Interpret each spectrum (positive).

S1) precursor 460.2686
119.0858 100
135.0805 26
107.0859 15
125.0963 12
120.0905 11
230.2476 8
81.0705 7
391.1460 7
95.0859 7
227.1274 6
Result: Best ion formula, uncertain: C25H35N5NaO2+. A better scan would help confirm this. tR 295 s.
Annotated peaks: 227.1274 C11H16N4Na+; 135.0805 C9H11O+; 125.0963 C8H13O+; 119.0858 C9H11+; 107.0859 C8H11+; 95.0859 C7H11+; 81.0705 C6H9+

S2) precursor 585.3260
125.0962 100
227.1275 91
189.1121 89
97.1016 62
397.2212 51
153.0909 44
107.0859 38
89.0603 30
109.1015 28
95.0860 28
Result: Best ion formula, uncertain: C30H49O11+. tR 296 s.
Annotated peaks: 397.2212 C21H33O7+ (C9H16O4 lost); 227.1275 C12H19O4+; 189.1121 C9H17O4+; 153.0909 C9H13O2+; 125.0962 C8H13O+; 109.1015 C8H13+; 107.0859 C8H11+; 97.1016 C7H13+; 95.0860 C7H11+; 89.0603 C4H9O2+

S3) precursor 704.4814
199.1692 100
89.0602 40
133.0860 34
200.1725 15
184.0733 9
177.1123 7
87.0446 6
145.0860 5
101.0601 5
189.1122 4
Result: [M+NH4]+ of C33H66O14; best candidate, uncertain: CCCCCCCCC(=O)OCCOCCOCCOCCOCCOCCOCCOCCOCCOCCOCCOCCO. A better scan would help confirm this. tR 295 s.
Annotated peaks: 199.1692 C12H23O2+; 189.1122 C9H17O4+; 177.1123 C8H17O4+; 145.0860 C7H13O3+; 133.0860 C6H13O3+; 101.0601 C5H9O2+; 89.0602 C4H9O2+; 87.0446 C4H7O2+
Structure candidates for C33H66O14 [M+NH4]+, most likely first: CCCCCCCCC(=O)OCCOCCOCCOCCOCCOCCOCCOCCOCCOCCOCCOCCO (0.52); something else (0.48)

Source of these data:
Listed for the study as a whole: Homo sapiens, environmental samples
MS platform: Orbitrap (Q-Exactive)
Study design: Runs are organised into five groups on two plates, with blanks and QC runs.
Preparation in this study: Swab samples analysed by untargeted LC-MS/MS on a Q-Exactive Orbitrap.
Material: swab
Repository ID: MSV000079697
